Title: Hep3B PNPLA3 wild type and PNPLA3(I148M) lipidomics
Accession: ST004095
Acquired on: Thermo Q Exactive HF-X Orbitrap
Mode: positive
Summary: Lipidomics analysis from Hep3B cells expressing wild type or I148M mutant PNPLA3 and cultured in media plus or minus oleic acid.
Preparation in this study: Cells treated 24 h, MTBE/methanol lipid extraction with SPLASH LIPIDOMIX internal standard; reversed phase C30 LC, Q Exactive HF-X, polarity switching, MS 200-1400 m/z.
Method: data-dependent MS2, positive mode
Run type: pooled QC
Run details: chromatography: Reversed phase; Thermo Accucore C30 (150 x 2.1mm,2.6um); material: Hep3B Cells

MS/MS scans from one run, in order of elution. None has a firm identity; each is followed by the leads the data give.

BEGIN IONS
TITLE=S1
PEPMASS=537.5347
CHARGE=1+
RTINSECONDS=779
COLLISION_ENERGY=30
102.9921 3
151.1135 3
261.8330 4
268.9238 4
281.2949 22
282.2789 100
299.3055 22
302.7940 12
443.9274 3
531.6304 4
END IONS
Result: [M+H]+ of C34H68N2O2; probably N-[2-(hexadecanoylamino)ethyl]hexadecanamide, CCCCCCCCCCCCCCCC(=O)NCCNC(=O)CCCCCCCCCCCCCCC or a near isomer. Class: Fatty Acyls.
Peak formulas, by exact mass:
  299.3055 C18H39N2O+
  282.2789 C18H36NO+
  281.2949 C18H37N2+
Chance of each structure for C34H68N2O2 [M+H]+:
  N-[2-(hexadecanoylamino)ethyl]hexadecanamide, CCCCCCCCCCCCCCCC(=O)NCCNC(=O)CCCCCCCCCCCCCCC (71%)
  2-hexyl-N-[2-(2-hexyldecanoylamino)ethyl]decanamide, CCCCCCCCC(CCCCCC)C(=O)NCCNC(=O)C(CCCCCC)CCCCCCCC (4%)
  not listed (25%)

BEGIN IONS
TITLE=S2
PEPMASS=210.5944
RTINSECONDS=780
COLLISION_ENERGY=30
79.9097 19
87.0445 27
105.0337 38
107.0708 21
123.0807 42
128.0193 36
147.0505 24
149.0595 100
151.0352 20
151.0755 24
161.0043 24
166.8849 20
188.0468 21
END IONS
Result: No confident formula. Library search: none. The spectrum may be mixed.

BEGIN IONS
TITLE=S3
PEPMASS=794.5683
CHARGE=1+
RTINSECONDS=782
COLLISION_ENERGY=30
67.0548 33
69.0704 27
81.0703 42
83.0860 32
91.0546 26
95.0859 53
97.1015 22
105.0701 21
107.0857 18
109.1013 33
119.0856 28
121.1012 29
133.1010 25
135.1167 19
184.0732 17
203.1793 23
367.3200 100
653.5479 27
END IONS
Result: The ion is C45H81NO8P+. Class: Glycerophospholipids.
Peak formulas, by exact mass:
  203.1793 C15H23+
  184.0732 C5H15NO4P+
  135.1167 C10H15+
  133.1010 C10H13+
  121.1012 C9H13+
  119.0856 C9H11+
  109.1013 C8H13+
  107.0857 C8H11+
  105.0701 C8H9+
  97.1015 C7H13+
  95.0859 C7H11+
  91.0546 C7H7+
  83.0860 C6H11+
  81.0703 C6H9+
  69.0704 C5H9+
  67.0548 C5H7+

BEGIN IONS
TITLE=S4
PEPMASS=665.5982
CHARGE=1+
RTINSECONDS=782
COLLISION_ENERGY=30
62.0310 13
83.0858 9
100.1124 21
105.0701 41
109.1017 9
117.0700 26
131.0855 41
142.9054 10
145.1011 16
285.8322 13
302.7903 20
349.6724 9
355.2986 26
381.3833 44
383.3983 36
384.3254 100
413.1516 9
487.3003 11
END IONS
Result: No confident formula. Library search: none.

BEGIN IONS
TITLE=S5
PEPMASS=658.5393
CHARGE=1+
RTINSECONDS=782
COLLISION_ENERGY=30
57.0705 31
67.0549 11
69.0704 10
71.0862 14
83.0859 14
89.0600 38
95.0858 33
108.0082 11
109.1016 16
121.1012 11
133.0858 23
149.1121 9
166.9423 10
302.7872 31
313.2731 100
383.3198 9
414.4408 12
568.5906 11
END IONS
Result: No confident formula. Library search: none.

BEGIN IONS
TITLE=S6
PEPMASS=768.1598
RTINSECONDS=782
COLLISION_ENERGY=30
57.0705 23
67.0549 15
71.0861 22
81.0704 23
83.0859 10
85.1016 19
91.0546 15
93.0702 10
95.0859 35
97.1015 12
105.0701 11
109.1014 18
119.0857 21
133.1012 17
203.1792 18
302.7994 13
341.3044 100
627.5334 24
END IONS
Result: No confident formula. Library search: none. The spectrum may be mixed.

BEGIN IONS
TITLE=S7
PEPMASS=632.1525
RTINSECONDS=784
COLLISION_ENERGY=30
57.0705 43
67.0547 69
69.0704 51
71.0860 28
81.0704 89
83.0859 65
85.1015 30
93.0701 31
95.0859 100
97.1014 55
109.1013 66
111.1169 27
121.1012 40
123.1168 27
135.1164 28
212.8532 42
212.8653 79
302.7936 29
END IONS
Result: No confident formula. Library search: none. The spectrum may be mixed.

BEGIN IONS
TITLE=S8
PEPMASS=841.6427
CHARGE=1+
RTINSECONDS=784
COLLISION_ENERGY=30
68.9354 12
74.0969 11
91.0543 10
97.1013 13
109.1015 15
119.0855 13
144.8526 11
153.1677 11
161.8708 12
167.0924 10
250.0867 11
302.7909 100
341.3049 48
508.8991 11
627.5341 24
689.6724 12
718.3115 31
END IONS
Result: No confident formula. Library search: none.

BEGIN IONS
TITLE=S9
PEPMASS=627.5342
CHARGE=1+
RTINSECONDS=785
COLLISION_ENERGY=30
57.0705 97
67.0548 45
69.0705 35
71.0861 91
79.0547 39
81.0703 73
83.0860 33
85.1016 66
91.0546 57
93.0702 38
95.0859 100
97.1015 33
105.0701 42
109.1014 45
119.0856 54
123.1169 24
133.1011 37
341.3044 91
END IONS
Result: Best ion formula, uncertain: C41H71O4+.
Peak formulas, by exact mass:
  133.1011 C10H13+
  123.1169 C9H15+
  119.0856 C9H11+
  109.1014 C8H13+
  105.0701 C8H9+
  97.1015 C7H13+
  95.0859 C7H11+
  93.0702 C7H9+
  91.0546 C7H7+
  85.1016 C6H13+
  83.0860 C6H11+
  81.0703 C6H9+
  79.0547 C6H7+
  71.0861 C5H11+
  69.0705 C5H9+
  67.0548 C5H7+
  57.0705 C4H9+

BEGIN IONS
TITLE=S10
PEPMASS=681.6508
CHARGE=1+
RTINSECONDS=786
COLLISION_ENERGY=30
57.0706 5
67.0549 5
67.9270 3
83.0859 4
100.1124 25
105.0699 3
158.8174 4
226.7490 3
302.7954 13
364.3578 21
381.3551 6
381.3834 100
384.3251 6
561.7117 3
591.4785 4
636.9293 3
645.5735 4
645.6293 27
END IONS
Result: The ion is C42H85N2O4+.

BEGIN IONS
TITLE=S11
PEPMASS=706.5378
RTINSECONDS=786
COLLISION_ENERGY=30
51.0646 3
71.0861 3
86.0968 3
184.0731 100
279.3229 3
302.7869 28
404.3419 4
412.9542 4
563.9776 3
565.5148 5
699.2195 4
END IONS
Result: Best ion formula, uncertain: C38H77NO8P+.
Peak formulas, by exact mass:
  184.0731 C5H15NO4P+

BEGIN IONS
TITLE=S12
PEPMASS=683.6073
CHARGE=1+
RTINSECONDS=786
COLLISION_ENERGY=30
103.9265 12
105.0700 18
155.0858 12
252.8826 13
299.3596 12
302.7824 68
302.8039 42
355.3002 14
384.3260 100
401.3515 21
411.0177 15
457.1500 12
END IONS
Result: No confident formula. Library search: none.

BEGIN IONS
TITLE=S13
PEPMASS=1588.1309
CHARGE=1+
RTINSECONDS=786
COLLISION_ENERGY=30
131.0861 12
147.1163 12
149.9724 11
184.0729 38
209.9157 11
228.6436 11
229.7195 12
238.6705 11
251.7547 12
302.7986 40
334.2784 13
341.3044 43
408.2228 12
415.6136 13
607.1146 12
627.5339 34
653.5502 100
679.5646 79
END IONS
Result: The ion is C90H161N2O16P2+. Another ion of the same compound would help confirm this. Much of the strong signal is not assigned to this ion.

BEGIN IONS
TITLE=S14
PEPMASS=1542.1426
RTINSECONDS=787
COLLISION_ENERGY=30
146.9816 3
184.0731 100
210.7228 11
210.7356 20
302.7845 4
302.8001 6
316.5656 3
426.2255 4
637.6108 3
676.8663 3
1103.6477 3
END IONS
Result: Probably PC 34:1, C42H82NO8P, as [2M+Na]+. Another ion of the same compound would help confirm this.

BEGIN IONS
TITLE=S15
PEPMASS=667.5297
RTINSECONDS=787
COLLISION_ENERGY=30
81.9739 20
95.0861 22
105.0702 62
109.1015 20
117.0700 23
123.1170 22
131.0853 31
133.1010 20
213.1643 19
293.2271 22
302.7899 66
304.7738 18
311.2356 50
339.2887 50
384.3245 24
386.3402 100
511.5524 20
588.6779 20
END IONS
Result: No confident formula. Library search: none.
